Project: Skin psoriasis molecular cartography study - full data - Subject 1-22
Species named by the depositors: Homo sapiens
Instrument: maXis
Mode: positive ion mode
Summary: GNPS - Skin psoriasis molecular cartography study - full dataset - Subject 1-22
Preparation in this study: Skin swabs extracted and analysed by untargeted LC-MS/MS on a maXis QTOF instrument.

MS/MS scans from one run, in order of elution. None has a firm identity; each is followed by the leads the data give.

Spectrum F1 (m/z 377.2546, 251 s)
# big peaks (>40%)
359.2438 [C19H35O6+ (H2O lost)], 217.1432 [C11H21O4+]
# mid-size peaks (10-40%)
375.1805, 360.2497, 357.2320, 313.1982 [C17H29O5+ (C2H8O2 lost)], 167.1066 [C10H15O2+], 143.1061 [C8H15O2+], 125.0950 [C8H13O+], 107.0865 [C8H11+], 99.0439 [C5H7O2+]
# small peaks (<10%)
375.2408, 341.2339 [C19H33O5+ (2 H2O lost)], 227.1236, 149.0981, 123.0764, 97.1009 [C7H13+], 95.0842 [C7H11+]
Call: Ion formula probably C19H37O7+.

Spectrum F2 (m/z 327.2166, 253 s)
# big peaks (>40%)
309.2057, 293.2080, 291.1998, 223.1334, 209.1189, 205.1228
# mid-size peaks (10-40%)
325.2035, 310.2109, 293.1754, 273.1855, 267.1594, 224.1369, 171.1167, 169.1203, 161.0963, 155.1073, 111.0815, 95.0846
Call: Ion formula probably C18H31O5+.

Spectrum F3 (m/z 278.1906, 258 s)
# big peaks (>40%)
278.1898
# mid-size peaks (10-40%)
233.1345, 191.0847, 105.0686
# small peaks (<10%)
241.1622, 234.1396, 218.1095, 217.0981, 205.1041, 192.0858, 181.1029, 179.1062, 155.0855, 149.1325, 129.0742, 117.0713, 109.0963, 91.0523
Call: The ion is C20H24N+.

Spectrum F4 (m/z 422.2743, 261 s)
# big peaks (>40%)
387.2366 [C20H35O7+ (H2O + NH3 lost)], 245.1380 [C12H21O5+]
# mid-size peaks (10-40%)
388.2409, 369.2290 [C20H33O6+ (2 H2O + NH3 lost)], 227.1275 [C12H19O4+], 217.1429 [C11H21O4+], 189.1131 [C9H17O4+], 125.0961 [C8H13O+]
# small peaks (<10%)
420.2447, 405.2522, 389.2412, 385.2368, 370.2273, 246.1421, 228.1396, 218.1469, 171.1010 [C9H15O3+], 143.1068 [C8H15O2+]
Call: Ion formula probably C20H40NO8+.

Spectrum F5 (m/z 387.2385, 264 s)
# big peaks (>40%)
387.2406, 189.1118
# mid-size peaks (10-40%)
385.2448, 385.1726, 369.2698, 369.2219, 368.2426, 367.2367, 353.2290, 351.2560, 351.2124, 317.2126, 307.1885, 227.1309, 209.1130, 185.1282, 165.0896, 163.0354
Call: Ion formula probably C20H35O7+. This scan alone may not settle the call. Much of the strong signal is not assigned to this ion.

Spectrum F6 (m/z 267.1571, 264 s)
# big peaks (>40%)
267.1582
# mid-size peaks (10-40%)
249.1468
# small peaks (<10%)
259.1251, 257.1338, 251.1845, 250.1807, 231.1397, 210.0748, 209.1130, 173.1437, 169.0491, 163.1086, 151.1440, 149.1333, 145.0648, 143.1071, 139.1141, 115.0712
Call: Ion formula probably C15H23O4+.

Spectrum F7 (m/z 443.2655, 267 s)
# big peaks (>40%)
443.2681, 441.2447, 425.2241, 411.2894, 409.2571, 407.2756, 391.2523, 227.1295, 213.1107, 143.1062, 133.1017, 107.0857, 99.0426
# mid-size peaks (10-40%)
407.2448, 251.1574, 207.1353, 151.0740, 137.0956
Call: Neutral losses: 2 H2O to 407.2448. By mass alone: 133.1017 C10H13+, 107.0857 C8H11+. No formula scored well. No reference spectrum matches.

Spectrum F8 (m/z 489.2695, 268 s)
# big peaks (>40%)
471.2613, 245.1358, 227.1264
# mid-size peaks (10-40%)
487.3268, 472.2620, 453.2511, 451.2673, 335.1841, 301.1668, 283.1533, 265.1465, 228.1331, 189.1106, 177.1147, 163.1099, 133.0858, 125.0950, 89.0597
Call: Ion formula probably C24H41O10+. Another ion of the same compound would help confirm this.

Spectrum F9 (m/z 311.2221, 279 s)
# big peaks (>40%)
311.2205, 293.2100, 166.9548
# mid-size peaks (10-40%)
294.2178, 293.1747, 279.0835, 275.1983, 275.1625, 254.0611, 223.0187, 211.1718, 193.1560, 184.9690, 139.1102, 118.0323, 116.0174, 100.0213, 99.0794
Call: Ion C18H31O4+, likely [M+H]+ of C18H30O4; structure open. Much of the strong signal is not assigned to this ion.

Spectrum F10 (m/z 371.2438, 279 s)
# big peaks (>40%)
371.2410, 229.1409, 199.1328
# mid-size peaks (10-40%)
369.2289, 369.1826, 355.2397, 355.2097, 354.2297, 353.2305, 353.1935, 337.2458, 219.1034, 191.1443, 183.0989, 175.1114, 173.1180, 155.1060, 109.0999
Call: Ion formula probably C20H35O6+. This scan alone may not settle the call.

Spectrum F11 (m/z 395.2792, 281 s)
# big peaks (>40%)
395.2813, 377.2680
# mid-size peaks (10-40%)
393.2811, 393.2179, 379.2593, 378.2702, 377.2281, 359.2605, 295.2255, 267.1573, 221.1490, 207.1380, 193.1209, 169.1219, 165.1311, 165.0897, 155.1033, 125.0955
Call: Ion formula probably C23H39O5+.

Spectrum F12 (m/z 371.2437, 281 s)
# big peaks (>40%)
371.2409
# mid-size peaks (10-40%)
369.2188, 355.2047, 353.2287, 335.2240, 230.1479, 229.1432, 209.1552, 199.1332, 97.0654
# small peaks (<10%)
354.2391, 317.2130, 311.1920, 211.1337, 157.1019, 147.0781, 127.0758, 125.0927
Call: Ion formula probably C20H35O6+. This scan alone may not settle the call.

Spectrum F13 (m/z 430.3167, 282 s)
# big peaks (>40%)
395.2791 [C23H39O5+ (H2O + NH3 lost)], 377.2690 [C23H37O4+ (2 H2O + NH3 lost)]
# mid-size peaks (10-40%)
415.2374, 411.2386, 396.2832, 359.2583 [C23H35O3+ (H9NO3 lost)], 125.0942
# small peaks (<10%)
397.2284, 393.2692, 378.2710, 375.2188, 277.2177, 227.1247, 209.1543 [C13H21O2+], 193.1566, 175.1124 [C12H15O+], 161.1312 [C12H17+], 127.1124 [C8H15O+]
Call: Ion formula probably C23H44NO6+. Estimated probability 0.83.

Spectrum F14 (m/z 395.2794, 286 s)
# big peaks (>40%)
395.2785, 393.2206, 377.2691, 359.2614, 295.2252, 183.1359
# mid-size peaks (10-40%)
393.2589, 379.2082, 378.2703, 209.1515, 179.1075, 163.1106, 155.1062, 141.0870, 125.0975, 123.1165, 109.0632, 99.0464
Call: Ion formula probably C23H39O5+. This scan alone may not settle the call.

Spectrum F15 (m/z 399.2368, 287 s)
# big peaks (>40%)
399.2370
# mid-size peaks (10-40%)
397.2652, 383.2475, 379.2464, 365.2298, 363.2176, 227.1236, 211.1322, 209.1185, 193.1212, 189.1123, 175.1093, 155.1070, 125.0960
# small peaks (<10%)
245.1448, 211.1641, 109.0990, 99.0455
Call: Ion formula probably C21H35O7+.

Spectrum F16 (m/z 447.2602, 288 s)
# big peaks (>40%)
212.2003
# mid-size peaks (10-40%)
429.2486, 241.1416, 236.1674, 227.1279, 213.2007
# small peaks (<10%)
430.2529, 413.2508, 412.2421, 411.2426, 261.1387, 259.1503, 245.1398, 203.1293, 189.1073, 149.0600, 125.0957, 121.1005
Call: Ion formula probably C22H39O9+. This scan alone may not settle the call.

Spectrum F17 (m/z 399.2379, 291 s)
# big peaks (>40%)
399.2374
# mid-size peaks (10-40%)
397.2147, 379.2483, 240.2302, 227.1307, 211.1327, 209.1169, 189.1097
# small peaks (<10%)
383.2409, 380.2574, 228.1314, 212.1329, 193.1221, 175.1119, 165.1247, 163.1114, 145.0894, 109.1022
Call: Ion formula probably C21H35O7+. This scan alone may not settle the call.

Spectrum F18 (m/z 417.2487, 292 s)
# big peaks (>40%)
399.2374 [C21H35O7+ (H2O lost)], 227.1268 [C12H19O4+]
# mid-size peaks (10-40%)
400.2415, 245.1384 [C12H21O5+], 229.1417 [C12H21O4+]
# small peaks (<10%)
415.2077, 401.2447, 397.2591, 381.2673, 380.2518, 246.1446, 228.1288, 211.1310, 189.1111 [C9H17O4+], 173.1165 [C9H17O3+], 171.0993, 125.0958 [C8H13O+], 109.1029
Call: Ion formula probably C21H37O8+. Another ion of the same compound would help confirm this. Estimated probability 0.74.

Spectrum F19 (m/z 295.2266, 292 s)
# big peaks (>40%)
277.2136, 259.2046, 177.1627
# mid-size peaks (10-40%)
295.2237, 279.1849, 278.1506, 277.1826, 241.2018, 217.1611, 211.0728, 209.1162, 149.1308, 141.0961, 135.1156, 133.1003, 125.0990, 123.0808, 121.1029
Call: The ion is C18H31O3+.

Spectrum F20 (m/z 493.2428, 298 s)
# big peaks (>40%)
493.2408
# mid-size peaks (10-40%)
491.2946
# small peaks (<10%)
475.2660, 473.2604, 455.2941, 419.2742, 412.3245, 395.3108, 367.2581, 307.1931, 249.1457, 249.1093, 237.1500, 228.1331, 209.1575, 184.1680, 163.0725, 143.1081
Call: No formula scored well. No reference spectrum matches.

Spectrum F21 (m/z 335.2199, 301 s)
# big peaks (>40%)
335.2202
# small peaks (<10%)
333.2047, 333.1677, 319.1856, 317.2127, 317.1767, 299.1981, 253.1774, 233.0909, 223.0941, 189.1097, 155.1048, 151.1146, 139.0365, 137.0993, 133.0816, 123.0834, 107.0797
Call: The ion is C20H31O4+. This scan alone may not settle the call.

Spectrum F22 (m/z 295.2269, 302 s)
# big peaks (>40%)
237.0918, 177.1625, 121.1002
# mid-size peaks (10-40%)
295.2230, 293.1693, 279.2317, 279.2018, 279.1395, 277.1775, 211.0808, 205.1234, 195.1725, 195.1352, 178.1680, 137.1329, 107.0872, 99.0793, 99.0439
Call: The ion is C18H31O3+.

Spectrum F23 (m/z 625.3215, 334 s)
# big peaks (>40%)
625.3196 [C30H50NaO12+ precursor]
# mid-size peaks (10-40%)
623.3405, 622.3348, 611.3372, 437.2253, 337.1056, 227.1271 [C12H19O4+]
# small peaks (<10%)
609.3245, 469.2443 [C24H37O9+], 453.2469, 438.2147, 369.2318, 338.1057, 311.1413, 211.0954, 179.1094, 151.1124 [C10H15O+], 111.0780 [C5H12NaO+]
Call: Ion formula probably C30H50NaO12+. This scan alone may not settle the call. Estimated probability 0.58.

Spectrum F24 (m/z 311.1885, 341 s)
# big peaks (>40%)
293.2108, 85.1018 [C6H13+]
# mid-size peaks (10-40%)
294.2123, 292.1986, 291.1981, 277.2179, 268.2620, 175.1353, 161.0117, 149.0618 [C6H13O2S+], 143.0004 [C2H7O5S+], 137.0956 [C9H13O+], 127.1489 [C9H19+], 123.0811 [C8H11O+], 113.1330 [C8H17+], 111.0794 [C7H11O+], 99.1168 [C7H15+]
# small peaks (<10%)
309.2077
Call: Ion formula probably C14H31O5S+. Estimated probability 0.51.

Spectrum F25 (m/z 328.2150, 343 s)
# big peaks (>40%)
248.2593, 231.2307 [C14H31O2+ (H3NO3S lost)]
# mid-size peaks (10-40%)
293.2138, 268.2592, 232.2360, 169.1953 [C12H25+]
# small peaks (<10%)
311.2603, 291.1926, 217.1978 [C13H29S+], 153.0876, 149.0563, 141.0915 [C8H13O2+], 125.0943, 117.0919 [C6H13O2+], 107.0831, 99.1161 [C7H15+], 95.0834, 85.0997
Call: Tentatively C12-ae1s (tentative), CCCCCCCCCCCCOCCOS(=O)(=O)O or a related isomer (C14H30O5S, [M+NH4]+). Another ion of the same compound would help confirm this. Estimated probability 0.53.
